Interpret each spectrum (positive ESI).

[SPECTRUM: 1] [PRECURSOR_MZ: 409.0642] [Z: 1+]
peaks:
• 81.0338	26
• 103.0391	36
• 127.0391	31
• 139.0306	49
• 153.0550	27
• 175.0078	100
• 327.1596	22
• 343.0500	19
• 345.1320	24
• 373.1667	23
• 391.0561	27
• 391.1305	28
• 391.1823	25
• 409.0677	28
Low-mass fragments fit 153.0550 C8H9O3+, 127.0391 C6H7O3+, 103.0391 C4H7O3+, 81.0338 C5H5O+. No confident formula. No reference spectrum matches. Elutes at 5.3 min.

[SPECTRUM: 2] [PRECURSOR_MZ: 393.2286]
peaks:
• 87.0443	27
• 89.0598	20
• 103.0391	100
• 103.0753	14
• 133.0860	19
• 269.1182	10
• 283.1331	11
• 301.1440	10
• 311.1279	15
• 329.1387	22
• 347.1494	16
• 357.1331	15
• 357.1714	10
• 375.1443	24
Low-mass fragments fit 133.0860 C6H13O3+, 103.0753 C5H11O2+, 103.0391 C4H7O3+, 89.0598 C4H9O2+, 87.0443 C4H7O2+. Commonly read as 133.0860 (polyethylene glycol unit), 89.0598 (polyethylene glycol unit), though other structures fit. No confident formula. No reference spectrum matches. Elutes at 5.2 min.

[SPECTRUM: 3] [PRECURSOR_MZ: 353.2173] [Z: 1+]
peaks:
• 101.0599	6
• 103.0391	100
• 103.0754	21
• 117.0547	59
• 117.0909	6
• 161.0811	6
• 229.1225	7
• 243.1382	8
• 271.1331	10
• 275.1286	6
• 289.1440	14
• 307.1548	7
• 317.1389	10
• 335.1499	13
Ion formula probably C16H33O8+. Elutes at 5.3 min.
Peaks:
  101.0599 = C5H9O2+
  103.0391 = C4H7O3+
  103.0754 = C5H11O2+
  117.0547 = C5H9O3+
  117.0909 = C6H13O2+
  161.0811 = C7H13O4+

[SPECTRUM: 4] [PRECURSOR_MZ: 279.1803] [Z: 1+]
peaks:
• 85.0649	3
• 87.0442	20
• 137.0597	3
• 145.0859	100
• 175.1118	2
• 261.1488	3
Ion C13H27O6+, likely [M+H]+ of C13H26O6; structure open. Elutes at 5.9 min.
Peaks:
  87.0442 = C4H7O2+
  145.0859 = C7H13O3+

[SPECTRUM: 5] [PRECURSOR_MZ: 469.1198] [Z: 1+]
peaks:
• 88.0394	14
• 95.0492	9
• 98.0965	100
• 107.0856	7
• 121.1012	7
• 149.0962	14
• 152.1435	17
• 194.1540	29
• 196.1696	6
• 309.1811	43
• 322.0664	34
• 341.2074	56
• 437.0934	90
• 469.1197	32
Precursor loses CH4O to 437.0934. Low-mass fragments fit 152.1435 C10H18N+, 149.0962 C10H13O+, 121.1012 C9H13+, 107.0856 C8H11+, 98.0965 C6H12N+, 95.0492 C6H7O+, 88.0394 C3H6NO2+. No confident formula. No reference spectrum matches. Elutes at 5.1 min.

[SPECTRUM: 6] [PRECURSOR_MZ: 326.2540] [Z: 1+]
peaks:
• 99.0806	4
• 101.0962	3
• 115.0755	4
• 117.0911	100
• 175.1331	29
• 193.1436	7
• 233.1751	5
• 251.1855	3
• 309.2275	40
[M+NH4]+ of C15H32O6; a weak lead is PPG (5), CC(O)COC(C)COC(C)COC(C)COC(C)CO or something close to it. Class: Organooxygen compounds. Elutes at 5.5 min.
Structure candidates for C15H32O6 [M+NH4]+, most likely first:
  PPG (5), CC(O)COC(C)COC(C)COC(C)COC(C)CO (0.33)
  OCCCOCCCOCCCOCCCOCCCO (0.22)
  CC(O)COCC(C)OCC(C)OCC(C)OCC(C)O (in silico) (0.06)
  CC(O)COC(C)COCC(C)OCC(C)OCC(C)O (0.04)
  CC(O)COCC(C)OC(C)COCC(C)OC(C)CO (0.03)
  not listed (0.32)
Peaks:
  99.0806 = C6H11O+
  115.0755 = C6H11O2+
  117.0911 = C6H13O2+
  175.1331 = C9H19O3+
  193.1436 = C9H21O4+
  233.1751 = C12H25O4+ loss of C3H11NO2
  309.2275 = C15H33O6+ loss of NH3

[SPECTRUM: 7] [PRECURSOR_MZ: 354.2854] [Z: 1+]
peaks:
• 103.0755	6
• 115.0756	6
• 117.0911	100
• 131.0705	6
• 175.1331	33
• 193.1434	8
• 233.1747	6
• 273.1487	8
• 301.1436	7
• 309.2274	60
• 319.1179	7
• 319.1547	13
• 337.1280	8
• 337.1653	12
Ion formula probably C17H40NO6+. Elutes at 5.5 min.
Peaks:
  103.0755 = C5H11O2+
  115.0756 = C6H11O2+
  117.0911 = C6H13O2+
  131.0705 = C6H11O3+
  175.1331 = C9H19O3+
  193.1434 = C9H21O4+
  309.2274 = C15H33O6+ loss of C2H7N

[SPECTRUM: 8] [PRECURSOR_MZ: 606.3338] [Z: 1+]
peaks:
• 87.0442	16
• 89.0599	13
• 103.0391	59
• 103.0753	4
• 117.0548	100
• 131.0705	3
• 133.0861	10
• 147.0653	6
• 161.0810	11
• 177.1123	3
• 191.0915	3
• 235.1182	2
[M+NH4]+ of C25H48O15, probably COC(=O)COCCOCCOCCOCCOCCOCCOCCOCCOCCOCCOCC(=O)O. Class: Carboxylic acids and derivatives. Elutes at 5.3 min.
Structure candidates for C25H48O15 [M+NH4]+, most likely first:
  COC(=O)COCCOCCOCCOCCOCCOCCOCCOCCOCCOCCOCC(=O)O (0.71)
  not listed (0.29)
Peaks:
  87.0442 = C4H7O2+
  89.0599 = C4H9O2+
  103.0391 = C4H7O3+
  117.0548 = C5H9O3+
  133.0861 = C6H13O3+
  147.0653 = C6H11O4+
  161.0810 = C7H13O4+

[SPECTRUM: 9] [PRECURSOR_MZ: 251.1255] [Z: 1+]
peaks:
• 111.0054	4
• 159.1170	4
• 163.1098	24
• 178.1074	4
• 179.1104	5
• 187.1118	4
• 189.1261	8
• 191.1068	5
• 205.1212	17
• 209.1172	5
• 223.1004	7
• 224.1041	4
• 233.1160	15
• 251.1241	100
Ion formula probably C12H20NaO4+. This scan alone may not settle the call. Elutes at 5.3 min.

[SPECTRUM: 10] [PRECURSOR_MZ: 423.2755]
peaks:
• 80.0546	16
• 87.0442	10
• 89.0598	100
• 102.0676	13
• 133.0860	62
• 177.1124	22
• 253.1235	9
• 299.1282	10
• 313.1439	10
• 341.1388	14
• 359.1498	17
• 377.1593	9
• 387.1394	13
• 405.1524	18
Low-mass fragments fit 133.0860 C6H13O3+, 89.0598 C4H9O2+, 87.0442 C4H7O2+. Commonly read as 133.0860 (polyethylene glycol unit), 89.0598 (polyethylene glycol unit), though other structures fit. No confident formula. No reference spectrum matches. Elutes at 5.2 min.

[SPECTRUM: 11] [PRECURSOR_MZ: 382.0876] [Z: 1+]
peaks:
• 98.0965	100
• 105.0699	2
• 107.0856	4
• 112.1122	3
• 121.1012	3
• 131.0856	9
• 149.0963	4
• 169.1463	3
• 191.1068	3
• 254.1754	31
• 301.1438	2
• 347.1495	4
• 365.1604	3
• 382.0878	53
Low-mass fragments fit 131.0856 C10H11+, 98.0965 C6H12N+. No confident formula. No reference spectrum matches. Elutes at 5.5 min.

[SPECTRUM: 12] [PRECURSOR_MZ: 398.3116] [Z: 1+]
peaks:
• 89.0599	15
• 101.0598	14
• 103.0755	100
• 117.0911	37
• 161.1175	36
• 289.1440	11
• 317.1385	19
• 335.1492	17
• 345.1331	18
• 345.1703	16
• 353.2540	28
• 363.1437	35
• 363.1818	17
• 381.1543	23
Ion C19H44NO7+, likely [M+NH4]+ of C19H40O7; structure open. Elutes at 5.7 min.
Peaks:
  89.0599 = C4H9O2+
  101.0598 = C5H9O2+
  103.0755 = C5H11O2+
  117.0911 = C6H13O2+
  161.1175 = C8H17O3+
  353.2540 = C17H37O7+ loss of C2H7N

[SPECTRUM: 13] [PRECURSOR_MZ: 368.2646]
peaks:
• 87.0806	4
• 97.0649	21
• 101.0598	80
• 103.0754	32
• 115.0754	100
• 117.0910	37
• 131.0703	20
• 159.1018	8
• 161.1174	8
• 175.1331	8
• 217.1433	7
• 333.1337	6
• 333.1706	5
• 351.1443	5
Ion C17H38NO7+, likely [M+NH4]+ of C17H34O7; structure open. Elutes at 5.7 min.
Peaks:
  97.0649 = C6H9O+
  101.0598 = C5H9O2+
  103.0754 = C5H11O2+
  115.0754 = C6H11O2+
  117.0910 = C6H13O2+
  131.0703 = C6H11O3+
  159.1018 = C8H15O3+
  161.1174 = C8H17O3+
  175.1331 = C9H19O3+

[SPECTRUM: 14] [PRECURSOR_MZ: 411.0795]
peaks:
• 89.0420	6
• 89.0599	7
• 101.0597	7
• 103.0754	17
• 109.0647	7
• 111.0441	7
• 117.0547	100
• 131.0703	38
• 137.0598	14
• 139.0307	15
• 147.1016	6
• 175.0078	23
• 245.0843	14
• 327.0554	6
Low-mass fragments fit 147.1016 C7H15O3+, 137.0598 C8H9O2+, 131.0703 C6H11O3+, 117.0547 C5H9O3+, 111.0441 C6H7O2+, 109.0647 C7H9O+, 103.0754 C5H11O2+, 101.0597 C5H9O2+, 89.0599 C4H9O2+. No confident formula. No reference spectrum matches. Elutes at 5.8 min.

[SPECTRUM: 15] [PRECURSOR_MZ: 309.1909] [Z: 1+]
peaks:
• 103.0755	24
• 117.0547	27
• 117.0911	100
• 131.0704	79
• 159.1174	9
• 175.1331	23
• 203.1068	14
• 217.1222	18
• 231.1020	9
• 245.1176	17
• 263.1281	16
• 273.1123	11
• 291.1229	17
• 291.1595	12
Ion C14H29O7+, likely [M+H]+ of C14H28O7; structure open. Elutes at 5.3 min.
Peaks:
  103.0755 = C5H11O2+
  117.0547 = C5H9O3+
  117.0911 = C6H13O2+
  131.0704 = C6H11O3+
  159.1174 = C12H15+
  175.1331 = C9H19O3+

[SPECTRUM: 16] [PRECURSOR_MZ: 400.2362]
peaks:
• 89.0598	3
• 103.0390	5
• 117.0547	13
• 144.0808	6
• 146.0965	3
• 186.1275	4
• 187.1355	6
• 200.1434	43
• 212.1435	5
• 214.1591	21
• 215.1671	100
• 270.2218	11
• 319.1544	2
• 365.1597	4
Low-mass fragments fit 144.0808 C10H10N+, 117.0547 C5H9O3+, 103.0390 C4H7O3+. Formula candidates: C17H38NO7S+ (78% of fragment height). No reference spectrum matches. Elutes at 5.7 min.

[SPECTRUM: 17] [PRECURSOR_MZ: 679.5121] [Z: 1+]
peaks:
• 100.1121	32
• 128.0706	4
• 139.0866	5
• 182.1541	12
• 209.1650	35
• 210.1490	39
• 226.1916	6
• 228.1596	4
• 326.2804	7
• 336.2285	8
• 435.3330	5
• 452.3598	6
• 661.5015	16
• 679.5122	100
[M+H]+ of C36H66N6O6; a weak lead is O=C1CCCCC(=O)NCCCCCCNC(=O)CCCCC(=O)NCCCCCCNC(=O)CCCCC(=O)NCCCCCCN1 or something close to it. Class: Lactams. Elutes at 5.4 min.
Structure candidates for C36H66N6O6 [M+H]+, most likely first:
  O=C1CCCCC(=O)NCCCCCCNC(=O)CCCCC(=O)NCCCCCCNC(=O)CCCCC(=O)NCCCCCCN1 (0.35)
  not listed (0.65)
Peaks:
  100.1121 = C6H14N+
  128.0706 = C6H10NO2+
  139.0866 = C7H11N2O+
  182.1541 = C11H20NO+
  209.1650 = C12H21N2O+
  210.1490 = C12H20NO2+
  226.1916 = C12H24N3O+
  228.1596 = C12H22NO3+
  326.2804 = C18H36N3O2+
  336.2285 = C18H30N3O3+
  435.3330 = C24H43N4O3+
  452.3598 = C24H46N5O3+
  661.5015 = C36H65N6O5+ loss of H2O
  679.5122 = C36H67N6O6+ precursor

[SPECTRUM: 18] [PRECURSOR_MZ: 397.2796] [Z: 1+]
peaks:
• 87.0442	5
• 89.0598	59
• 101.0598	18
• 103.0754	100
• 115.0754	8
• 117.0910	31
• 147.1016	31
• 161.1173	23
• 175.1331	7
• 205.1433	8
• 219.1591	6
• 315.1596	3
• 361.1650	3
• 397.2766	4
Ion C19H41O8+, likely [M+H]+ of C19H40O8; structure open. Class: Organooxygen compounds. Elutes at 5.8 min.
Peaks:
  87.0442 = C4H7O2+
  89.0598 = C4H9O2+
  101.0598 = C5H9O2+
  103.0754 = C5H11O2+
  115.0754 = C6H11O2+
  117.0910 = C6H13O2+
  147.1016 = C7H15O3+
  161.1173 = C8H17O3+
  175.1331 = C9H19O3+
  205.1433 = C10H21O4+
  219.1591 = C11H23O4+
  397.2766 = C19H41O8+ precursor

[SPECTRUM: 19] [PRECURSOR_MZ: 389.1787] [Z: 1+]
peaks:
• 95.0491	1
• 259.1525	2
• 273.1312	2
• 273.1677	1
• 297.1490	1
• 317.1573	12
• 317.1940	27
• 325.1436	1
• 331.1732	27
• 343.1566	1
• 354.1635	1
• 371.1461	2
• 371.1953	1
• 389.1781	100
Ion C16H30NaO9+, likely [M+Na]+ of C16H30O9; structure open. Elutes at 5.6 min.
Structure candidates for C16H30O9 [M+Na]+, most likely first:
  C=COCCOCCOCCOCCOCCOCCOCC(=O)O (0.14)
  not listed (0.86)
Peaks:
  259.1525 = C11H24NaO5+
  273.1312 = C11H22NaO6+
  273.1677 = C12H26NaO5+
  317.1573 = C13H26NaO7+ loss of C3H4O2
  317.1940 = C14H30NaO6+ loss of C2O3
  331.1732 = C14H28NaO7+ loss of C2H2O2
  389.1781 = C16H30NaO9+ precursor

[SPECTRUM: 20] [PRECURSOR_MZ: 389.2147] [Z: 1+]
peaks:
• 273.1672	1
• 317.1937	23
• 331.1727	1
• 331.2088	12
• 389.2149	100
Ion C17H34NaO8+, likely [M+Na]+ of C17H34O8; structure open. Elutes at 5.9 min.
Structure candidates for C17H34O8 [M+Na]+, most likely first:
  CCCCOCCOCCOCCOCCOCCOCCC(=O)O (0.23)
  CC(O)COC(C)COC(C)COC(C)COC(C)COCC(=O)O (in silico) (0.07)
  not listed (0.70)
Peaks:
  273.1672 = C12H26NaO5+
  317.1937 = C14H30NaO6+ loss of C3H4O2
  331.1727 = C14H28NaO7+ loss of C3H6O
  331.2088 = C15H32NaO6+ loss of C2H2O2
  389.2149 = C17H34NaO8+ precursor

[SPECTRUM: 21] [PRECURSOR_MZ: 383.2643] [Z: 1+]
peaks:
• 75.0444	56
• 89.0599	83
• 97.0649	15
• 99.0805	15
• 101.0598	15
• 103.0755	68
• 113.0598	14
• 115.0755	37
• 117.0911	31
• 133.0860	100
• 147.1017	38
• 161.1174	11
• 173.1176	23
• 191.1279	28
Ion formula probably C18H39O8+. This scan alone may not settle the call. Elutes at 5.2 min.
Peaks:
  75.0444 = C3H7O2+
  89.0599 = C4H9O2+
  97.0649 = C6H9O+
  99.0805 = C6H11O+
  101.0598 = C5H9O2+
  103.0755 = C5H11O2+
  113.0598 = C6H9O2+
  115.0755 = C6H11O2+
  117.0911 = C6H13O2+
  133.0860 = C6H13O3+
  147.1017 = C7H15O3+
  161.1174 = C8H17O3+
  173.1176 = C9H17O3+
  191.1279 = C9H19O4+

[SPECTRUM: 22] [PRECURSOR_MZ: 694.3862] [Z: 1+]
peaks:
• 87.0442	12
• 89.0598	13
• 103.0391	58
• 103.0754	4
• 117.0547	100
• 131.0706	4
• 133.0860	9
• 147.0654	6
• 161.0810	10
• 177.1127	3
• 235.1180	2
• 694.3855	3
[M+NH4]+ of C29H56O17; best candidate, uncertain: COC(=O)COCCOCCOCCOCCOCCOCCOCCOCCOCCOCCOCCOCCOCC(=O)O. Class: Carboxylic acids and derivatives. Elutes at 5.5 min.
Structure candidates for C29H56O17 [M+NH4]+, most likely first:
  COC(=O)COCCOCCOCCOCCOCCOCCOCCOCCOCCOCCOCCOCCOCC(=O)O (0.62)
  not listed (0.38)
Peaks:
  87.0442 = C4H7O2+
  89.0598 = C4H9O2+
  103.0391 = C4H7O3+
  117.0547 = C5H9O3+
  133.0860 = C6H13O3+
  147.0654 = C6H11O4+
  161.0810 = C7H13O4+
  694.3855 = C29H60NO17+ precursor

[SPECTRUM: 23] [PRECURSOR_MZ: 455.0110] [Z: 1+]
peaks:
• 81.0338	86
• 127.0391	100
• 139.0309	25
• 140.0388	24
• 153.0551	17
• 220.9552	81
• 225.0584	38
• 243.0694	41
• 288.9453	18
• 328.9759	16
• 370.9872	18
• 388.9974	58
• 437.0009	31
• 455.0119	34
Precursor loses H2O to 437.0009. Low-mass fragments fit 153.0551 C8H9O3+, 127.0391 C6H7O3+, 81.0338 C5H5O+. No confident formula. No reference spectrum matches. Elutes at 5.6 min.

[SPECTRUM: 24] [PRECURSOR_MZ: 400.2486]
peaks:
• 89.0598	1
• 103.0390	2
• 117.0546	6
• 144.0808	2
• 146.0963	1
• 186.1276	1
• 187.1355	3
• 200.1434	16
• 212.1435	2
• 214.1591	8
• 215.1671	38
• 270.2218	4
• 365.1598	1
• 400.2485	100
Ion formula probably C24H34NO4+. Elutes at 5.7 min.
Peaks:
  103.0390 = C4H7O3+
  117.0546 = C5H9O3+
  144.0808 = C10H10N+
  200.1434 = C14H18N+
  212.1435 = C15H18N+
  214.1591 = C15H20N+
  215.1671 = C15H21N+•
  270.2218 = C19H28N+
  400.2485 = C24H34NO4+ precursor

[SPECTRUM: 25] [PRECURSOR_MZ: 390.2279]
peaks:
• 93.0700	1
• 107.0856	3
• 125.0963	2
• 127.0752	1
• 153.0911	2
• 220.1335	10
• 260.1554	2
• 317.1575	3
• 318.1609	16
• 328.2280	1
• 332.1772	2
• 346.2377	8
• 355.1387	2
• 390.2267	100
Ion formula probably C22H32NO5+. Elutes at 5.4 min.
Peaks:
  93.0700 = C7H9+
  107.0856 = C8H11+
  125.0963 = C8H13O+
  127.0752 = C7H11O2+
  153.0911 = C9H13O2+
  220.1335 = C13H18NO2+
  318.1609 = C22H22O2+•
  328.2280 = C21H30NO2+ loss of CH2O3
  346.2377 = C21H32NO3+ loss of CO2
  390.2267 = C22H32NO5+ precursor

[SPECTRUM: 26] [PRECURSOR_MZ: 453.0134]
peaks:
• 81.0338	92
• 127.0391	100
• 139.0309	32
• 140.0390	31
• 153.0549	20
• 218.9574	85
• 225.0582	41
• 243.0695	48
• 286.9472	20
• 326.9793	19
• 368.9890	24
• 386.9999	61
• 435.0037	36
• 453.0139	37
Precursor loses H2O to 435.0037. Low-mass fragments fit 153.0549 C8H9O3+, 127.0391 C6H7O3+, 81.0338 C5H5O+. No confident formula. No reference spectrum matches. Elutes at 5.6 min.

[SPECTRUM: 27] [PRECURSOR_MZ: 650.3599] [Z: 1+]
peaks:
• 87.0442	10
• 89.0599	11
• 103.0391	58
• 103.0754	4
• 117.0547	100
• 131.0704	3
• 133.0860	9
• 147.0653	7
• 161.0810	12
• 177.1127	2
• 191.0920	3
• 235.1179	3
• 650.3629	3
[M+NH4]+ of C27H52O16, probably COC(=O)COCCOCCOCCOCCOCCOCCOCCOCCOCCOCCOCCOCC(=O)O. Class: Carboxylic acids and derivatives. Elutes at 5.4 min.
Structure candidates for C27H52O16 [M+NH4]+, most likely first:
  COC(=O)COCCOCCOCCOCCOCCOCCOCCOCCOCCOCCOCCOCC(=O)O (0.71)
  not listed (0.29)
Peaks:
  87.0442 = C4H7O2+
  89.0599 = C4H9O2+
  103.0391 = C4H7O3+
  117.0547 = C5H9O3+
  133.0860 = C6H13O3+
  147.0653 = C6H11O4+
  161.0810 = C7H13O4+
  650.3629 = C27H56NO16+ precursor

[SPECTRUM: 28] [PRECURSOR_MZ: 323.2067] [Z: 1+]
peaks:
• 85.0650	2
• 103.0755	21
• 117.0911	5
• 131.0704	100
Ion C15H31O7+, likely [M+H]+ of C15H30O7; structure open. Elutes at 5.6 min.
Peaks:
  103.0755 = C5H11O2+
  117.0911 = C6H13O2+
  131.0704 = C6H11O3+

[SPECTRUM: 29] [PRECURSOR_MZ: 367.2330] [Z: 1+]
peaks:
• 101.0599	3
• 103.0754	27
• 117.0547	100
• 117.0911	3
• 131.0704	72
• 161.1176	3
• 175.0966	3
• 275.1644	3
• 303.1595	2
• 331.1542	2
Ion C17H35O8+, likely [M+H]+ of C17H34O8; structure open. Elutes at 5.8 min.
Peaks:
  103.0754 = C5H11O2+
  117.0547 = C5H9O3+
  131.0704 = C6H11O3+

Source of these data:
Source given for the study: environmental samples
Acquired on: Q Exactive
Preparation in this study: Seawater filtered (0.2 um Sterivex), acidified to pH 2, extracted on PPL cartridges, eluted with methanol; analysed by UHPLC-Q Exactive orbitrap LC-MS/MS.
Sample metadata: material: seawater dissolved organic matter extract; extract: PPL solid-phase extraction, methanol eluate; setting: dark incubation experiment
Title: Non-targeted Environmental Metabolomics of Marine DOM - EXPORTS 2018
